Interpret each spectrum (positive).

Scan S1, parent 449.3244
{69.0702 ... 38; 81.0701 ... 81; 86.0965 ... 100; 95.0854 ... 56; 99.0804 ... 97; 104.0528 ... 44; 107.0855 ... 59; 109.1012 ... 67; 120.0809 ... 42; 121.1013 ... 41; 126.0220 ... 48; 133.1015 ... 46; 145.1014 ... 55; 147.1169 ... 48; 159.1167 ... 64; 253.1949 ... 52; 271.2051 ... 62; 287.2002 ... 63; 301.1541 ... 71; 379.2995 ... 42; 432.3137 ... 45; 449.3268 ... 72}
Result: Small ions: 159.1167 C12H15+, 147.1169 C11H15+, 145.1014 C11H13+, 133.1015 C10H13+, 121.1013 C9H13+, 120.0809 C8H10N+, 109.1012 C8H13+, 107.0855 C8H11+, 95.0854 C7H11+, 86.0965 C5H12N+, 81.0701 C6H9+, 69.0702 C5H9+. Often a marker: 120.0809 (phenylalanine immonium), 86.0965 (leucine or isoleucine immonium); isomers are possible. tR 203 s.

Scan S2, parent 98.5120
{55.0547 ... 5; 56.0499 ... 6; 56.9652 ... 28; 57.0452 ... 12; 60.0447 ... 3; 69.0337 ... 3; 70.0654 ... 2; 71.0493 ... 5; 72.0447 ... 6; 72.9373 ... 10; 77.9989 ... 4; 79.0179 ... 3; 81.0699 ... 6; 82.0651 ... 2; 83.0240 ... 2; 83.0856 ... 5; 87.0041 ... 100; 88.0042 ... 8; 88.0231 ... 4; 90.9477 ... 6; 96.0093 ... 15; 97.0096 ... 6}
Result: Unassigned. tR 205 s.

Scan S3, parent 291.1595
{81.0700 ... 9 (C6H9+); 91.0541 ... 14 (C7H7+); 93.0699 ... 7 (C7H9+); 97.0647 ... 11 (C6H9O+); 147.1169 ... 8 (C11H15+); 151.1117 ... 8 (C10H15O+); 159.1168 ... 8 (C12H15+); 163.0752 ... 8 (C10H11O2+); 166.0862 ... 100; 167.0898 ... 10; 169.1010 ... 7 (C13H13+); 185.1324 ... 9 (C14H17+); 199.1485 ... 10 (C15H19+ (loss of C2H4O4)); 209.1326 ... 9 (C16H17+ (loss of CH6O4)); 217.1588 ... 9 (C15H21O+ (loss of C2H2O3)); 227.1430 ... 48 (C16H19O+ (loss of CH2O2 + H2O)); 228.1462 ... 12; 245.1532 ... 49 (C16H21O2+ (loss of CH2O2)); 246.1569 ... 10; 255.1369 ... 7 (C17H19O2+ (loss of 2 H2O)); 273.1484 ... 12 (C17H21O3+ (loss of H2O)); 291.1584 ... 54 (C17H23O4+ precursor)}
Result: Likely formula C17H22O4 ([M+H]+, ion C17H23O4+). tR 205 s.

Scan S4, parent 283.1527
{81.0700 ... 14 (C6H9+); 95.0854 ... 10 (C7H11+); 107.0492 ... 11 (C7H7O+); 109.1024 ... 10; 127.0756 ... 8 (C7H11O2+); 149.0961 ... 8 (C10H13O+); 151.0390 ... 94 (C8H7O3+); 152.0423 ... 9; 161.0960 ... 13 (C11H13O+); 171.0803 ... 57 (C12H11O+); 175.0780 ... 10; 193.0862 ... 83 (C11H13O3+ (loss of C4H10O2)); 194.0898 ... 13; 205.0860 ... 100 (C12H13O3+ (loss of C3H10O2)); 206.0892 ... 17; 219.1015 ... 7 (C13H15O3+ (loss of C2H8O2)); 234.1485 ... 11; 239.1792 ... 18; 241.1620 ... 7; 247.1323 ... 57 (C15H19O3+ (loss of 2 H2O)); 248.1355 ... 13; 257.0917 ... 8}
Result: Likely formula C15H22O5 ([M+H]+, ion C15H23O5+). tR 205 s.

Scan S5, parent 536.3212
{70.0654 ... 25 (C4H8N+); 72.0809 ... 17 (C4H10N+); 81.0700 ... 18 (C6H9+); 84.0444 ... 33 (C4H6NO+); 84.0808 ... 26 (C5H10N+); 86.0965 ... 39 (C5H12N+); 95.0855 ... 23 (C7H11+); 101.0709 ... 17 (C4H9N2O+); 102.0548 ... 24 (C4H8NO2+); 107.0855 ... 20 (C8H11+); 109.1012 ... 18 (C8H13+); 126.0221 ... 36; 129.0675 ... 70; 130.0500 ... 100 (C5H8NO3+); 130.0862 ... 21 (C6H12NO2+); 147.0784 ... 78 (C8H9N3+•); 148.0039 ... 43; 159.1189 ... 24; 353.2541 ... 18 (C18H33N4O3+); 518.3120 ... 19 (C25H40N7O5+ (loss of H2O)); 520.3135 ... 21; 536.3220 ... 99 (C25H42N7O6+ precursor)}
Result: Tentative composition C25H42N7O6+. The call may need more than this one scan. tR 205 s.

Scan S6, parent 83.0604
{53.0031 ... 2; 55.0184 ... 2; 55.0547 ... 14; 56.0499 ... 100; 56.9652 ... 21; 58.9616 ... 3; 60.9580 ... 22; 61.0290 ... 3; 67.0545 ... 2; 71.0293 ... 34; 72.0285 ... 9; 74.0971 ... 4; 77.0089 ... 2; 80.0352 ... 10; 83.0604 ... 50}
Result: Tentatively Fomepizole, Cc1cn[nH]c1 (C4H6N2, [M+H]+). tR 205 s.

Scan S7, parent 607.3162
{70.0653 ... 6 (C4H8N+); 72.0810 ... 4 (C4H10N+); 86.0964 ... 11 (C5H12N+); 124.0760 ... 7 (C7H10NO+); 164.0708 ... 4; 166.0863 ... 14 (C9H12NO2+); 169.1035 ... 5; 180.1019 ... 28 (C10H14NO2+); 257.1288 ... 6 (C15H17N2O2+); 287.1379 ... 13 (C16H19N2O3+); 299.1381 ... 5 (C17H19N2O3+); 301.1536 ... 100 (C17H21N2O3+); 302.1570 ... 21; 303.1692 ... 29 (C17H23N2O3+); 315.1329 ... 7 (C17H19N2O4+); 317.1490 ... 44 (C17H21N2O4+); 318.1528 ... 9; 343.1655 ... 4; 358.1821 ... 7 (C24H24NO2+); 359.1667 ... 8; 482.2278 ... 11 (C26H32N3O6+); 484.2435 ... 10 (C26H34N3O6+)}
Result: Likely formula C33H42N4O7 ([M+H]+, ion C33H43N4O7+). Likely class: Tetrapyrroles and derivatives. tR 207 s.

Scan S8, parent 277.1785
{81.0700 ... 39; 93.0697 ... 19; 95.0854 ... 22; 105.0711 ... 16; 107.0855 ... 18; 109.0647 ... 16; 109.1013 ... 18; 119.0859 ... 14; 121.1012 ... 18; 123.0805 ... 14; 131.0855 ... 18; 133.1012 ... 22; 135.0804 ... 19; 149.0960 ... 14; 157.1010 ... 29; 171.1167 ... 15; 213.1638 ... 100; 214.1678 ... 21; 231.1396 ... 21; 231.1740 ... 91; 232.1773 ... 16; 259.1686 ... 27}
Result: Mass differences fit H2O to 259.1686, CH2O2 to 231.1740, CH2O2 + H2O to 213.1638. Small ions: 171.1167 C13H15+, 157.1010 C12H13+, 133.1012 C10H13+, 131.0855 C10H11+, 121.1012 C9H13+, 119.0859 C9H11+, 109.1013 C8H13+, 107.0855 C8H11+, 95.0854 C7H11+, 93.0697 C7H9+, 81.0700 C6H9+. tR 207 s.

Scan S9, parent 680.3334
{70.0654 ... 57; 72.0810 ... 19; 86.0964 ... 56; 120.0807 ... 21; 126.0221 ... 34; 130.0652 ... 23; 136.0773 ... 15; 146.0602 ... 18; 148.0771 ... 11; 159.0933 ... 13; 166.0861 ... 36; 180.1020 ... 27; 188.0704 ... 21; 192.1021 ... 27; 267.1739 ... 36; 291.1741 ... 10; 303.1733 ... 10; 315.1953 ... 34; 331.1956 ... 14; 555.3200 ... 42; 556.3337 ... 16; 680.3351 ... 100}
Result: Small ions: 130.0652 C9H8N+, 120.0807 C8H10N+, 86.0964 C5H12N+, 72.0810 C4H10N+, 70.0654 C4H8N+. Often a marker: 130.0652 (indole methylene), 120.0807 (phenylalanine immonium), 86.0964 (leucine or isoleucine immonium); isomers are possible. tR 207 s.

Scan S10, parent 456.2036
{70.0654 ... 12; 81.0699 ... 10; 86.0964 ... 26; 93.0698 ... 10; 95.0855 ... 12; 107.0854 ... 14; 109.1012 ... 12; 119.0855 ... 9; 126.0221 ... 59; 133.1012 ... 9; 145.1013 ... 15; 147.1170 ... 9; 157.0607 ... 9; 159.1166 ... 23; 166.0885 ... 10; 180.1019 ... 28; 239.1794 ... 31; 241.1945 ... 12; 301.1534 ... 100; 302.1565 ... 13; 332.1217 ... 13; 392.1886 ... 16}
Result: Mass differences fit CH2O2 + H2O to 392.1886. Small ions: 159.1166 C12H15+, 157.0607 C6H9N2O3+, 147.1170 C11H15+, 145.1013 C11H13+, 133.1012 C10H13+, 119.0855 C9H11+, 109.1012 C8H13+, 107.0854 C8H11+, 95.0855 C7H11+, 93.0698 C7H9+, 86.0964 C5H12N+, 81.0699 C6H9+, 70.0654 C4H8N+. Often a marker: 86.0964 (leucine or isoleucine immonium); isomers are possible. tR 209 s.

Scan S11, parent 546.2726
{76.0395 ... 30 (C2H6NO2+); 81.0699 ... 9 (C6H9+); 86.0964 ... 11 (C5H12N+); 95.0854 ... 9 (C7H11+); 107.0856 ... 10 (C8H11+); 110.0714 ... 8; 156.0765 ... 13; 158.0810 ... 20 (C7H12NO3+); 159.1168 ... 10 (C12H15+); 199.1483 ... 14 (C15H19+); 209.1326 ... 27 (C16H17+); 211.1483 ... 10 (C16H19+); 213.1638 ... 16 (C16H21+); 227.1430 ... 20 (C16H19O+); 227.1827 ... 9 (C14H27S+); 319.2413 ... 36 (C24H31+); 320.2450 ... 10; 337.2519 ... 63 (C24H33O+); 338.2552 ... 17; 412.2845 ... 100 (C23H40O6+•); 413.2878 ... 33; 430.2950 ... 24}
Result: Tentatively CC(CCC(=O)NCC(=O)O)C1CCC2C3C(O)CC4CC(OS(=O)(=O)O)CCC4(C)C3CC(O)C12C or a related isomer (C26H43NO9S, [M+H]+). Likely class: Steroids and steroid derivatives. tR 209 s.
Chance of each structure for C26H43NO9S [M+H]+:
  CC(CCC(=O)NCC(=O)O)C1CCC2C3C(O)CC4CC(OS(=O)(=O)O)CCC4(C)C3CC(O)C12C: 0.20
  CC(CCC(=O)NCC(=O)O)C1CCC2C3C(OS(=O)(=O)O)CC4CC(O)CCC4(C)C3CC(O)C12C: 0.06
  something else: 0.74

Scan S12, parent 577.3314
{70.0654 ... 6 (C4H8N+); 72.0809 ... 4 (C4H10N+); 81.0700 ... 4 (C6H9+); 86.0964 ... 14 (C5H12N+); 89.0597 ... 8; 93.0699 ... 4 (C7H9+); 107.0855 ... 3 (C8H11+); 120.0809 ... 4 (C8H10N+); 126.0221 ... 19 (C2H8NO3S+); 133.0859 ... 4; 166.0883 ... 3; 180.1022 ... 4 (C10H14NO2+); 199.1485 ... 4 (C15H19+); 208.0642 ... 4 (C7H14NO4S+); 217.1586 ... 5 (C15H21O+); 227.1436 ... 4 (C16H19O+); 319.2405 ... 4; 337.2524 ... 8; 452.3158 ... 28 (C29H42NO3+); 453.3203 ... 10; 462.2670 ... 7; 577.3301 ... 100 (C31H49N2O6S+ precursor)}
Result: Tentative composition C31H49N2O6S+. Likely class: Steroids and steroid derivatives. tR 210 s.

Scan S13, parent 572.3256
{70.0653 ... 10 (C4H8N+); 86.0965 ... 27 (C5H12N+); 95.0855 ... 9 (C7H11+); 107.0855 ... 8 (C8H11+); 126.0220 ... 100 (C2H8NO3S+); 133.1014 ... 8 (C10H13+); 136.0760 ... 11 (C8H10NO+); 145.1014 ... 10 (C11H13+); 147.1172 ... 10 (C11H15+); 159.1169 ... 14 (C12H15+); 161.1326 ... 9 (C12H17+); 185.1324 ... 10 (C14H17+); 236.0583 ... 17 (C8H14NO5S+); 253.1949 ... 9 (C19H25+); 319.2417 ... 19; 365.2905 ... 8 (C19H41O6+); 375.2689 ... 7 (C27H35O+); 411.2889 ... 11 (C27H39O3+); 500.2826 ... 14 (C29H42NO4S+ (loss of H8O4)); 518.2953 ... 11 (C29H44NO5S+ (loss of 3 H2O)); 520.3073 ... 8; 536.3057 ... 7 (C29H46NO6S+ (loss of 2 H2O))}
Result: Likely formula C29H49NO8S ([M+H]+, ion C29H50NO8S+). Likely class: Steroids and steroid derivatives. tR 210 s.

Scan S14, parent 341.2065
{69.0701 ... 4 (C5H9+); 81.0699 ... 3; 86.0964 ... 8 (C5H12N+); 95.0855 ... 3; 107.0856 ... 2; 109.1013 ... 2; 114.0550 ... 45 (C5H8NO2+); 115.0583 ... 3; 126.0548 ... 3; 137.0599 ... 2; 147.1172 ... 2; 175.1115 ... 5 (C12H15O+); 182.1177 ... 100 (C10H16NO2+); 183.1212 ... 14; 217.1228 ... 2; 295.2007 ... 7 (C16H27N2O3+ (loss of CH2O2)); 341.2061 ... 2 (C17H29N2O5+ precursor)}
Result: Likely formula C17H28N2O5 ([M+H]+, ion C17H29N2O5+). Likely class: Carboxylic acids and derivatives. A better scan would help confirm this. tR 211 s.

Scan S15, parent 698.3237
{70.0654 ... 17 (C4H8N+); 86.0964 ... 22 (C5H12N+); 124.0757 ... 11 (C7H10NO+); 180.1020 ... 80 (C10H14NO2+); 243.1493 ... 23 (C15H19N2O+); 271.1443 ... 12; 283.1429 ... 23; 284.1505 ... 17; 285.1584 ... 27; 287.1059 ... 22; 299.1393 ... 11; 301.1534 ... 49; 302.1567 ... 15; 303.1689 ... 28; 325.1541 ... 14; 408.1577 ... 13; 410.1746 ... 43; 450.1692 ... 100 (C21H28N3O6S+); 451.1733 ... 33; 573.2357 ... 19 (C28H37N4O7S+); 574.2422 ... 16 (C33H36NO8+); 698.3196 ... 22 (C35H48N5O8S+ precursor)}
Result: Likely formula C35H47N5O8S ([M+H]+, ion C35H48N5O8S+). Likely class: Tetrapyrroles and derivatives. tR 213 s.

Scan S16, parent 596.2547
{107.0855 ... 9 (C8H11+); 122.0713 ... 12; 126.0220 ... 100 (C2H8NO3S+); 147.1168 ... 9 (C11H15+); 159.1167 ... 24 (C12H15+); 185.1324 ... 10 (C14H17+); 199.1482 ... 22 (C15H19+); 208.0638 ... 23 (C7H14NO4S+); 209.1324 ... 38 (C16H17+); 211.1481 ... 10 (C16H19+); 213.1638 ... 16 (C16H21+); 225.1633 ... 10 (C17H21+); 227.1429 ... 39 (C16H19O+); 227.1778 ... 11; 241.1584 ... 9 (C17H21O+); 319.2413 ... 42 (C24H31+); 320.2448 ... 15; 337.2519 ... 80 (C24H33O+); 338.2551 ... 26; 462.2670 ... 99 (C22H40NO9+); 463.2705 ... 35; 480.2779 ... 21 (C22H42NO10+)}
Result: Tentatively 3-Sulfocholyltaurine, CC(CCC(=O)NCCS(=O)(=O)O)C1CCC2C3C(O)CC4CC(OS(=O)(=O)O)CCC4(C)C3CC(O)C12C or a related isomer (C26H45NO10S2, [M+H]+). Likely class: Steroids and steroid derivatives. tR 213 s.
Chance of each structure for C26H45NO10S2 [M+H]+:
  3-Sulfocholyltaurine, CC(CCC(=O)NCCS(=O)(=O)O)C1CCC2C3C(O)CC4CC(OS(=O)(=O)O)CCC4(C)C3CC(O)C12C: 0.17
  CC(CCC(=O)NCCS(=O)(=O)O)C1CCC2C3C(OS(=O)(=O)O)CC4CC(O)CCC4(C)C3CC(O)C12C: 0.09
  CC(CCC(=O)NCCS(=O)(=O)O)C1CCC2C3C(OS(=O)(=O)O)C(O)C4CC(O)CCC4(C)C3CCC12C: 0.05
  something else: 0.69

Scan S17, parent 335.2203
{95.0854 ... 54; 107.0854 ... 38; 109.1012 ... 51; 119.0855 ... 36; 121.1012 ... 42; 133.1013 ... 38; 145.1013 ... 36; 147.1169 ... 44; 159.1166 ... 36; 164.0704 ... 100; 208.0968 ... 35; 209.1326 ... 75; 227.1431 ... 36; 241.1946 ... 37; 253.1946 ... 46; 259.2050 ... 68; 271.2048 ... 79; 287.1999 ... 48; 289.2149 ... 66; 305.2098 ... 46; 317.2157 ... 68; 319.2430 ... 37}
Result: Mass differences fit CH2O to 305.2098, CH2O2 to 289.2149, CH2O2 + H2O to 271.2048. Small ions: 159.1166 C12H15+, 147.1169 C11H15+, 145.1013 C11H13+, 133.1013 C10H13+, 121.1012 C9H13+, 119.0855 C9H11+, 109.1012 C8H13+, 107.0854 C8H11+, 95.0854 C7H11+. tR 214 s.

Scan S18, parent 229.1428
{67.0545 ... 9 (C5H7+); 69.0701 ... 6 (C5H9+); 81.0699 ... 27 (C6H9+); 86.0964 ... 6; 91.0540 ... 12 (C7H7+); 93.0698 ... 5 (C7H9+); 95.0863 ... 4 (C7H11+); 97.0647 ... 7 (C6H9O+); 105.0699 ... 19 (C8H9+); 107.0856 ... 8 (C8H11+); 119.0856 ... 16 (C9H11+); 121.1012 ... 15 (C9H13+); 123.1168 ... 22 (C9H15+); 133.1016 ... 8 (C10H13+ (loss of C2H8O4)); 147.1169 ... 99 (C11H15+ (loss of CH6O4)); 148.1201 ... 17; 157.1011 ... 20 (C12H13+ (loss of H8O4)); 165.1273 ... 48 (C11H17O+ (loss of CH2O2 + H2O)); 166.1310 ... 7; 175.1117 ... 24 (C12H15O+ (loss of 3 H2O)); 193.1223 ... 8 (C12H17O2+ (loss of 2 H2O)); 229.1427 ... 100 (C12H21O4+ precursor)}
Result: Likely the lipid FA 12:2;O2 (C12H20O4, [M+H]+). tR 214 s.

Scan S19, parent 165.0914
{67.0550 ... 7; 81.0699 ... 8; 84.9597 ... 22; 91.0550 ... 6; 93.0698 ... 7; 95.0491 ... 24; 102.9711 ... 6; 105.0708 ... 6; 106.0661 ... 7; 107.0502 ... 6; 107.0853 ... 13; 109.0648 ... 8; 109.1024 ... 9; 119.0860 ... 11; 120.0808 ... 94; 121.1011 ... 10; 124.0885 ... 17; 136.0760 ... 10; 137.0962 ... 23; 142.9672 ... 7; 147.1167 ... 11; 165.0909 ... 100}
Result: Mass differences fit CO to 137.0962, CO2 to 121.1011, CH2O2 to 119.0860. Small ions: 121.1011 C9H13+, 120.0808 C8H10N+, 119.0860 C9H11+, 107.0853 C8H11+, 107.0502 C7H7O+, 106.0661 C7H8N+, 105.0708 C8H9+, 93.0698 C7H9+, 91.0550 C7H7+, 81.0699 C6H9+, 67.0550 C5H7+. Often a marker: 120.0808 (phenylalanine immonium); isomers are possible. tR 214 s.

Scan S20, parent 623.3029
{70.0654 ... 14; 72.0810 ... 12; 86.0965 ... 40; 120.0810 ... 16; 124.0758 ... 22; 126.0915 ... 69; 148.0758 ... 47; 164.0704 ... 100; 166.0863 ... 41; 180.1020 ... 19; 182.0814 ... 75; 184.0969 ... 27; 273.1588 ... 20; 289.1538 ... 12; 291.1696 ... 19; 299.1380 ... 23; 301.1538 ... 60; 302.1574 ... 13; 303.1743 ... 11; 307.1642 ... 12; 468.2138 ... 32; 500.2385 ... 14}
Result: Small ions: 120.0810 C8H10N+, 86.0965 C5H12N+, 72.0810 C4H10N+, 70.0654 C4H8N+. Often a marker: 120.0810 (phenylalanine immonium), 86.0965 (leucine or isoleucine immonium); isomers are possible. tR 215 s.

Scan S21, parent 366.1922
{81.0699 ... 14 (C6H9+); 95.0855 ... 24 (C7H11+); 107.0855 ... 19 (C8H11+); 109.1012 ... 16 (C8H13+); 121.1013 ... 17 (C9H13+); 126.0221 ... 100 (C2H8NO3S+); 159.1167 ... 28 (C12H15+); 194.1906 ... 14 (C13H24N+); 239.1792 ... 24; 240.1960 ... 25 (C14H26NO2+); 267.1738 ... 21; 269.1894 ... 29; 273.1842 ... 17; 285.1841 ... 73; 287.1998 ... 21; 302.1794 ... 15 (C15H28NO3S+ (loss of CH2O2 + H2O)); 303.1948 ... 33; 319.1895 ... 17; 330.1729 ... 99 (C16H28NO4S+ (loss of 2 H2O)); 331.1865 ... 24; 348.1836 ... 42 (C16H30NO5S+ (loss of H2O)); 349.2032 ... 19}
Result: Likely formula C16H31NO6S ([M+H]+, ion C16H32NO6S+). A better scan would help confirm this. tR 216 s.
Chance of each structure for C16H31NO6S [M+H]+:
  O=C(O)CCCCCCCCCCCCC(=O)NCCS(=O)(=O)O (in silico): 0.14
  something else: 0.86

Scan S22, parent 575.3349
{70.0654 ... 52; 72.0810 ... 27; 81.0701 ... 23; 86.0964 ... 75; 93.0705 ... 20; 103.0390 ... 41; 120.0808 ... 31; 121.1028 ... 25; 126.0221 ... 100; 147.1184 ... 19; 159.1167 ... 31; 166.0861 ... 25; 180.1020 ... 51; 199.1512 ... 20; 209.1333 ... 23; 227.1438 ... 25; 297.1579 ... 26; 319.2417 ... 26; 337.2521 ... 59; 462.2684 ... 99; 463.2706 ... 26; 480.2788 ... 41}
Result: Small ions: 159.1167 C12H15+, 120.0808 C8H10N+, 103.0390 C4H7O3+, 93.0705 C7H9+, 86.0964 C5H12N+, 81.0701 C6H9+, 72.0810 C4H10N+, 70.0654 C4H8N+. Often a marker: 120.0808 (phenylalanine immonium), 86.0964 (leucine or isoleucine immonium), 70.0654 (proline immonium); isomers are possible. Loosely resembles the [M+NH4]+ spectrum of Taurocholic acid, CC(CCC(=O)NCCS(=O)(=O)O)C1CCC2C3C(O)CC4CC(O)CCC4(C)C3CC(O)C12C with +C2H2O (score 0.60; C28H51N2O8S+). tR 216 s.

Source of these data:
Source: Mus musculus
MS platform: Q Exactive
Treatment: intermittent hypoxia and hypercapnia
Material: feces
Medium: high-fat diet
Time: age 14 weeks
Method: RPLC positive mode Q Exactive
Genotype: Ldlr knockout
Health: obstructive sleep apnea model
Dataset: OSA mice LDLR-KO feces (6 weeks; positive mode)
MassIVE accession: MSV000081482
